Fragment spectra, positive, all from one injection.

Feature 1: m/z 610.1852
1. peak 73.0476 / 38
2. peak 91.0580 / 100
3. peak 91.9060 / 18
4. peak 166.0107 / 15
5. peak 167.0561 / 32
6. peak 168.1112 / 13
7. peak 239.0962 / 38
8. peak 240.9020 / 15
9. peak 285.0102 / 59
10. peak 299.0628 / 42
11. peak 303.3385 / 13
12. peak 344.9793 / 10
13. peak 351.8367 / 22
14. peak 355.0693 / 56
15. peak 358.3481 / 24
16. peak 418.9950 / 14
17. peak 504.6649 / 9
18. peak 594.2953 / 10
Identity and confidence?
Likely siloxane background ion. Retention 8.4 min.

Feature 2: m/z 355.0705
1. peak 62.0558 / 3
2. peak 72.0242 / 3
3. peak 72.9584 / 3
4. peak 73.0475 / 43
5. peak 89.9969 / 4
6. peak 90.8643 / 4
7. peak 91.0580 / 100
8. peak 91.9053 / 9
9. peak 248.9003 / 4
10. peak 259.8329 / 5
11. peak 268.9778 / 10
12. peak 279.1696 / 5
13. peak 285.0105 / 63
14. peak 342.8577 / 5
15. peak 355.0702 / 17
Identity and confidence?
Likely siloxane background ion. Retention 8.6 min.

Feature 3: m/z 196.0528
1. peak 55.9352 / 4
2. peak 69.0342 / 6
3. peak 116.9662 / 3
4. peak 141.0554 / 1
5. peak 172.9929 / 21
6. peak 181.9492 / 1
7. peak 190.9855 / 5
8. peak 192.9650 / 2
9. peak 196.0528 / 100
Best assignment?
No annotation. Retention 8.6 min.

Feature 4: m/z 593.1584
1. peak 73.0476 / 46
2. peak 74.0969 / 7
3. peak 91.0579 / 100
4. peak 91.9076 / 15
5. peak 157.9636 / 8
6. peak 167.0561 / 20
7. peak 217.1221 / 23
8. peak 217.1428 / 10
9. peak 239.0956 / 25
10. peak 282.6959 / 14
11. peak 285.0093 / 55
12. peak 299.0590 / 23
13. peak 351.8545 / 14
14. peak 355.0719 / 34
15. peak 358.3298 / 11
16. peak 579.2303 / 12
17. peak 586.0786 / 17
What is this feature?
Likely siloxane background ion. Retention 8.7 min.

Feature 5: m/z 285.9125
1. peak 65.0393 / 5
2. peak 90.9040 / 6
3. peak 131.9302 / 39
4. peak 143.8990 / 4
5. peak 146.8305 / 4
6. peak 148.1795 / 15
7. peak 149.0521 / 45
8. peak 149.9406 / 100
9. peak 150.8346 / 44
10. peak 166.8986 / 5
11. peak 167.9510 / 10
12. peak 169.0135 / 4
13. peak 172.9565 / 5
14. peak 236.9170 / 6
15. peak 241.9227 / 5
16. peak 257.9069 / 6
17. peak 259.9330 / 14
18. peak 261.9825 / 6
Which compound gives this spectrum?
Likely inorganic or metal-containing ion. Retention 8.8 min.

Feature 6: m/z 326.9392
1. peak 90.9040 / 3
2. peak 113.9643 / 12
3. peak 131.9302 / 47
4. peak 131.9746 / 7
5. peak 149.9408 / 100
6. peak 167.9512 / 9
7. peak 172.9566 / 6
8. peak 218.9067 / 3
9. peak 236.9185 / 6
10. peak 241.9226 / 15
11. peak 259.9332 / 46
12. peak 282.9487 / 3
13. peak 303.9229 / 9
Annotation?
Likely inorganic or metal-containing ion. Retention 8.8 min.

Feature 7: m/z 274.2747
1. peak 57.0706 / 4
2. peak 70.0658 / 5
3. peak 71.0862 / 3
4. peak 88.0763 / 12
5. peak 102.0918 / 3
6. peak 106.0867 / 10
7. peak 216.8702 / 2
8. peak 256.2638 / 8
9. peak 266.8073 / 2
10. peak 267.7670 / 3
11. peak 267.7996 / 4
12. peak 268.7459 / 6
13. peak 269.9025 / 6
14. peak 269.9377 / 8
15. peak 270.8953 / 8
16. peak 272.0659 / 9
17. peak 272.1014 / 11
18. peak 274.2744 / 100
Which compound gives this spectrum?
Tentatively Lauryldiethanolamine, CCCCCCCCCCCCN(CCO)CCO or a related isomer (C16H35NO2, [M+H]+). Retention 8.8 min.

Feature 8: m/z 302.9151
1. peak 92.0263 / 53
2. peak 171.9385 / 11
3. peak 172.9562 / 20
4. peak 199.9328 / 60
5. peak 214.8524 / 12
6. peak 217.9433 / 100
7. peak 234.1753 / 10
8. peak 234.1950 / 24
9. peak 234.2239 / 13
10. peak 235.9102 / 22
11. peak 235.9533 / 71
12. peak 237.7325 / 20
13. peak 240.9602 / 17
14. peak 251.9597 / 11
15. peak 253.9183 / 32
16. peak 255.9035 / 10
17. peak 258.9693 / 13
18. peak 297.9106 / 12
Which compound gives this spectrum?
Likely inorganic or metal-containing ion. Retention 8.8 min.

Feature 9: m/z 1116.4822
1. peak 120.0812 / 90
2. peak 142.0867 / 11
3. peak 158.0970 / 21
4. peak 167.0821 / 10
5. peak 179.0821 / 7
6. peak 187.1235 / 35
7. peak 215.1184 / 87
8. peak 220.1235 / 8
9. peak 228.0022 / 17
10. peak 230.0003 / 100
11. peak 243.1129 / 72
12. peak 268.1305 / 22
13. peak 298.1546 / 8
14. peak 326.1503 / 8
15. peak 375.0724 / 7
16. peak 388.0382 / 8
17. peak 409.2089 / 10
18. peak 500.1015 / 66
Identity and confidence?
Unassigned. Retention 9.0 min.

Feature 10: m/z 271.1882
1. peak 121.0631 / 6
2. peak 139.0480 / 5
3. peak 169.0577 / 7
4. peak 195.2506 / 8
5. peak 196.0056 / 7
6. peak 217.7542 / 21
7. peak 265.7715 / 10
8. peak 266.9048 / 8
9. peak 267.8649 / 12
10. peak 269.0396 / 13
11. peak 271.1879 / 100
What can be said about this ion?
Tentative composition C13H28NaO4+. This ion alone may not settle the call. Retention 9.0 min.

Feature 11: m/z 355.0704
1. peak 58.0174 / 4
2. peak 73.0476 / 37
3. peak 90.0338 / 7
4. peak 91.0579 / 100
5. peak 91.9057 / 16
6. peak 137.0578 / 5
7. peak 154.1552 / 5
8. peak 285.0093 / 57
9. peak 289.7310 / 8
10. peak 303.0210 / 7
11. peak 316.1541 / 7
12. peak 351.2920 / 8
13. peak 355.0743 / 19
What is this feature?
Likely siloxane background ion. Retention 9.0 min.

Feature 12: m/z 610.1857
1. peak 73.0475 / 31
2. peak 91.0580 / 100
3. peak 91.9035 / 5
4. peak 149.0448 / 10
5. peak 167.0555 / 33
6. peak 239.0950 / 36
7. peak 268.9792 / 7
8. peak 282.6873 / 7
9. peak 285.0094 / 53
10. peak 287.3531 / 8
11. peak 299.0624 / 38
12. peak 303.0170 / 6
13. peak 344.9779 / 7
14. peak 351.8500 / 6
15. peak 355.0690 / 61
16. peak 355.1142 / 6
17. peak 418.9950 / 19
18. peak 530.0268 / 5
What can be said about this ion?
Likely siloxane background ion. Retention 9.1 min.

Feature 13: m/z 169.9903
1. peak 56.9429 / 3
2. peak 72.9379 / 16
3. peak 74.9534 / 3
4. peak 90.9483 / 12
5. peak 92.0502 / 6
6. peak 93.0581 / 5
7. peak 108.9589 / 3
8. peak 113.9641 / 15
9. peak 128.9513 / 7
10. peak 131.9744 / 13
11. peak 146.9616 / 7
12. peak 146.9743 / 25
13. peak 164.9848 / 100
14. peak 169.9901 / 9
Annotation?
Likely inorganic or metal-containing ion. Retention 9.3 min.

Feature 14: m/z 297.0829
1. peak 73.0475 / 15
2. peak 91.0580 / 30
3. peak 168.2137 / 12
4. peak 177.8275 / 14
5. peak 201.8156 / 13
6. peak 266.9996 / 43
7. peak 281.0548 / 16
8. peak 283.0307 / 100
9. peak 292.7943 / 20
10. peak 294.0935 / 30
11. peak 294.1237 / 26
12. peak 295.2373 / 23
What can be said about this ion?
Likely iron adduct ion: FeC10H25O4S+. Retention 9.4 min.

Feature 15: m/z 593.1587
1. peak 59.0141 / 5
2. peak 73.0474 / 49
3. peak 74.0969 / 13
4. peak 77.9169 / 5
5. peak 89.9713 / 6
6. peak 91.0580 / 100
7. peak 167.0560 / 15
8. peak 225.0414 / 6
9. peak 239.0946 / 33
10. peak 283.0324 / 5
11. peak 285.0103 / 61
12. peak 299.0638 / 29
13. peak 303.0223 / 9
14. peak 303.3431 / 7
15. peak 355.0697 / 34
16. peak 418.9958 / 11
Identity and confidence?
Likely siloxane background ion. Retention 9.6 min.

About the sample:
Acquired on: Q Exactive HF
Run type: standard
Data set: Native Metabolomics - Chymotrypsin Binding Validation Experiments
Keywords: Native Metabolomics, Protease Binder, Protein-Metabolite Interaction
Accession: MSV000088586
